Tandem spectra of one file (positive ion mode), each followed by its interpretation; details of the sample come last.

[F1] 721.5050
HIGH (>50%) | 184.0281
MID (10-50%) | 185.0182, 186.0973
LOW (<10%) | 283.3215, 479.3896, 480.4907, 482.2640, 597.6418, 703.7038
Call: Best ion formula, uncertain: C38H73O12+. A better scan would help confirm this. Some main peaks are unassigned, so the spectrum may be mixed. Retention 21.3 min.

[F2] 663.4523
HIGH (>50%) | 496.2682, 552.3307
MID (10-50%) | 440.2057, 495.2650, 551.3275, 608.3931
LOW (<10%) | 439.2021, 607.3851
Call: [M+H]+ of C42H63O4P, probably Tris(2,4-di-tert-butylphenyl)phosphate, CC(C)(C)c1ccc(OP(=O)(Oc2ccc(C(C)(C)C)cc2C(C)(C)C)Oc2ccc(C(C)(C)C)cc2C(C)(C)C)c(C(C)(C)C)c1. Some main peaks are unassigned, so the spectrum may be mixed. Retention 21.3 min.

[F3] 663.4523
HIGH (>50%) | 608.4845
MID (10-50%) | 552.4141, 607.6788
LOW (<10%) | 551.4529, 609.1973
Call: The ion is C42H64O4P+. A better scan would help confirm this. Retention 21.3 min.

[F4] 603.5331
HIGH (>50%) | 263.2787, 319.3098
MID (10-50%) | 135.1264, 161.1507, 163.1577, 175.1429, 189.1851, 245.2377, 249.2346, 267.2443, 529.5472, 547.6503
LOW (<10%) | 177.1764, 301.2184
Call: The ion is C39H71O4+. A better scan would help confirm this. Retention 21.3 min.

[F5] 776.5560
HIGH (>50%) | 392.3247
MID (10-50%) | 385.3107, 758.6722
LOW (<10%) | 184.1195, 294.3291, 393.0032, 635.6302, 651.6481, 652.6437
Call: Best ion formula, uncertain: C45H79NO7P+. A better scan would help confirm this. Retention 21.5 min.

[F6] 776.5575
HIGH (>50%) | 392.2816
MID (10-50%) | 184.0468, 385.2760 [C28H35N+•], 733.5756, 758.6276
LOW (<10%) | 185.0571, 294.3169, 635.6598, 651.7034, 652.5833, 653.6369, 732.6744
Call: Best ion formula, uncertain: C45H79NO7P+. A better scan would help confirm this. Estimated probability 0.86. Retention 21.7 min.

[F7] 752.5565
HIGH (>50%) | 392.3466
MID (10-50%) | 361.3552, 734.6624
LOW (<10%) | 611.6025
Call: Best ion formula, uncertain: C43H79NO7P+. A better scan would help confirm this. Retention 21.9 min.

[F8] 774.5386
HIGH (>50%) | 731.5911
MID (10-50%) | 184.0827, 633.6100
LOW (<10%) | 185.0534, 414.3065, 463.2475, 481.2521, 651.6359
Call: Best ion formula, uncertain: C43H78NNaO7P+. A better scan would help confirm this. Some main peaks are unassigned, so the spectrum may be mixed. Retention 21.9 min.

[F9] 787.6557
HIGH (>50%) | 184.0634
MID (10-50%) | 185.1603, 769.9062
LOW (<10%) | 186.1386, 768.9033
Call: Tentatively the lipid SM 40:2;O2 (C45H89N2O6P, [M+H]+). What was isolated is the M+2 isotope of that ion. Estimated probability 0.60. Retention 22.1 min.

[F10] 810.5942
HIGH (>50%) | 146.9815 [C2H5NaO4P+], 627.5304 [C39H72NaO4+], 751.5226 [C41H77NaO8P+]
MID (10-50%) | 184.0728, 605.5490 [C39H73O4+], 810.5969 [precursor]
LOW (<10%) | 467.2525, 626.5721, 750.5685
Call: Best ion formula, uncertain: C44H86NNaO8P+. A better scan would help confirm this. Estimated probability 0.79. Retention 22.1 min.

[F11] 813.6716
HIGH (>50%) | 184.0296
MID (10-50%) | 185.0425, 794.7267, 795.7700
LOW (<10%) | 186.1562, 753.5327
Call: Tentatively the lipid SM 42:3;O2 (C47H91N2O6P, [M+H]+). What was isolated is the M+2 isotope of that ion. Estimated probability 0.65. Retention 22.3 min.

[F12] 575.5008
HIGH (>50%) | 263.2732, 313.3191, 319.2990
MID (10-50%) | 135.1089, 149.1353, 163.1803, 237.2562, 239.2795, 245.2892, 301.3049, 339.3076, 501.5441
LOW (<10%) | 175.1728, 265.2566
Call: Best ion formula, uncertain: C37H67O4+. Retention 22.4 min.

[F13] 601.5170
HIGH (>50%) | 601.5179 [precursor]
MID (10-50%) | 95.0852 [C7H11+], 109.1009 [C8H13+], 121.1010 [C9H13+], 123.1166 [C9H15+], 135.1167 [C10H15+], 263.2366 [C18H31O+], 545.4922 [C36H65O3+]
LOW (<10%) | 93.0695 [C7H9+], 97.1008 [C7H13+], 137.1324 [C10H17+], 149.1323 [C11H17+], 265.2521 [C18H33O+], 527.4818 [C36H63O2+]
Call: Best ion formula, uncertain: C39H69O4+. Estimated probability 0.85. Retention 22.5 min.

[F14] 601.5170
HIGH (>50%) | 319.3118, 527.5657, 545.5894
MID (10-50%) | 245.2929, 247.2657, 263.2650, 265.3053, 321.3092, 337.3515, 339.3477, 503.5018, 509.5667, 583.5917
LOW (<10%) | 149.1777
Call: Best ion formula, uncertain: C39H69O4+. A better scan would help confirm this. Some main peaks are unassigned, so the spectrum may be mixed. Retention 22.5 min.

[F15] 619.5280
HIGH (>50%) | 527.4814 [C36H63O2+], 545.4917 [C36H65O3+], 619.5280 [precursor]
MID (10-50%) | 95.0851 [C7H11+], 97.1007 [C7H13+], 109.1008 [C8H13+], 121.1009 [C9H13+], 123.1165 [C9H15+], 135.1166 [C10H15+], 509.4706 [C36H61O+], 601.5178 [C39H69O4+]
LOW (<10%) | 149.1322 [C11H17+], 263.2363 [C18H31O+], 337.2731 [C21H37O3+]
Call: Ion C39H71O5+, likely [M+H]+ of C39H70O5; structure open. Estimated probability 0.85. Retention 22.6 min.

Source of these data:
Mass spectrometer: LTQ Velos ETD
Study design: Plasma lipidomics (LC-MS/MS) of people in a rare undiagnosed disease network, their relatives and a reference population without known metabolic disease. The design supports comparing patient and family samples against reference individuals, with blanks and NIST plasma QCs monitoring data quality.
Run type: pooled QC
Method: LC-MS/MS lipidomics positive mode
Title: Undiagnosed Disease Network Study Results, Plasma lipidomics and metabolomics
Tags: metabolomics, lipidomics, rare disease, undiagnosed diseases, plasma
